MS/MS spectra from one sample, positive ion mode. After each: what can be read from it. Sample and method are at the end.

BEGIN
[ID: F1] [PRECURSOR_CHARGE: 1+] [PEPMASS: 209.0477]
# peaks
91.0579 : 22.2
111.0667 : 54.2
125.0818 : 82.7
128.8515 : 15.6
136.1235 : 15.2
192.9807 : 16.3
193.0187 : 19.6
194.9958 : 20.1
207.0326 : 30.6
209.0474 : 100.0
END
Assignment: Small ions: 111.0667 C4H7N4+. Retention time: 17.8 min.

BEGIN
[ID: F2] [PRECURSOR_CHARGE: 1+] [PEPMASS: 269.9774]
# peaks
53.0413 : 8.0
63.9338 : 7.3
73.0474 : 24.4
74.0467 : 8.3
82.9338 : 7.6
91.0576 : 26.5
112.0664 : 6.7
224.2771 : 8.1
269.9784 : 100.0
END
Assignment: Likely siloxane background ion. Retention time: 17.8 min.

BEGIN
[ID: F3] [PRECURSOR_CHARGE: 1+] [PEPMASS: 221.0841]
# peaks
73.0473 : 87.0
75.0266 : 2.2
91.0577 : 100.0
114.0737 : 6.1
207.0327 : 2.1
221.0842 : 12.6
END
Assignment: Likely metal adduct ion. Retention time: 17.8 min.

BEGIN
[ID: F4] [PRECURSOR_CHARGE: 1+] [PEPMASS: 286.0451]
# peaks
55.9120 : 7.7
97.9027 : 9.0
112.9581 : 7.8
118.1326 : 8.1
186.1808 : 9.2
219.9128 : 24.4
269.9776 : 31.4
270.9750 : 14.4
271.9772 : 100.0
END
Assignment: Likely inorganic or metal-containing ion. A better scan would help confirm this. Retention time: 17.9 min.

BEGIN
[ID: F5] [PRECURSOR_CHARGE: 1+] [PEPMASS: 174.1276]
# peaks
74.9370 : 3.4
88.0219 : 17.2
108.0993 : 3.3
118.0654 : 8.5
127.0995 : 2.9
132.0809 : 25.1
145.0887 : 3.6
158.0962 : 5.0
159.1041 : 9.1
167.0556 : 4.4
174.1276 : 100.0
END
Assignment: Likely 2,2,4-Trimethyl-1,2-dihydroquinoline, CC1=CC(C)(C)Nc2ccccc21 (C12H15N, [M+H]+). Retention time: 17.9 min.
Ranked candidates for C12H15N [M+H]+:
- 2,2,4-Trimethyl-1,2-dihydroquinoline, CC1=CC(C)(C)Nc2ccccc21: 83%
- other: 17%
Peak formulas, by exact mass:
- 118.0654 C8H8N+
- 132.0809 C9H10N+
- 145.0887 C10H11N+•
- 158.0962 C11H12N+
- 159.1041 C11H13N+•
- 174.1276 C12H16N+ (precursor)

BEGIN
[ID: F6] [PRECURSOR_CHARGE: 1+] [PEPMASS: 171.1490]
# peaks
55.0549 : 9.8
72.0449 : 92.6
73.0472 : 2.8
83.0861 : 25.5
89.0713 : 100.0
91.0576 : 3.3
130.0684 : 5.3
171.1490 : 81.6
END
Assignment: Ion C9H19N2O+, likely [M+H]+ of C9H18N2O; structure open. Retention time: 18.0 min.
Ranked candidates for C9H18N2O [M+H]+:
- 3-Cyclohexyl-1,1-dimethylurea, CN(C)C(=O)NC1CCCCC1: 28%
- other: 72%
Peak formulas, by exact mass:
- 55.0549 C4H7+
- 72.0449 C3H6NO+
- 83.0861 C6H11+
- 89.0713 C3H9N2O+
- 171.1490 C9H19N2O+ (precursor)

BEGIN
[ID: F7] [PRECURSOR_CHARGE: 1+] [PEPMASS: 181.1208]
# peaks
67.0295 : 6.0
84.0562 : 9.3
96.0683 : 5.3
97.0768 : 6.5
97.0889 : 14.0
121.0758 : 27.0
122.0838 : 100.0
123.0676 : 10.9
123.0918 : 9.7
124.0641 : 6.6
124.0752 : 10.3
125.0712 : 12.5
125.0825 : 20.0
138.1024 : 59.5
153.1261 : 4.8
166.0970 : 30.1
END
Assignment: Small ions: 138.1024 C7H12N3+, 125.0825 C5H9N4+, 125.0712 C6H9N2O+, 123.0918 C7H11N2+, 121.0758 C7H9N2+. Retention time: 18.0 min.

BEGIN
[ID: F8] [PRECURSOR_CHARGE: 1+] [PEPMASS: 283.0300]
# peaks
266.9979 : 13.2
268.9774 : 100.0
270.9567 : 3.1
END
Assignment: Likely inorganic or metal-containing ion. Retention time: 18.0 min.

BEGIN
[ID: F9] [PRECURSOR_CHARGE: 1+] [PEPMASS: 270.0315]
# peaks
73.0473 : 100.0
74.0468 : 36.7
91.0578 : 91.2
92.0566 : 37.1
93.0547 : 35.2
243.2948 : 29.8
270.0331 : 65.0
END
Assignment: Reads as aluminium adduct ion (AlC7H14NO6Cl+). A better scan would help confirm this. Retention time: 18.0 min.

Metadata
Sample origin: Synechococcus elongatus
Instrument: Q Exactive HF
Preparation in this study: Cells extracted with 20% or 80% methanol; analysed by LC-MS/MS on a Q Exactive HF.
Strain: PCC 7942
Genotype: cutA knockout
Extract: 20% methanol
Title: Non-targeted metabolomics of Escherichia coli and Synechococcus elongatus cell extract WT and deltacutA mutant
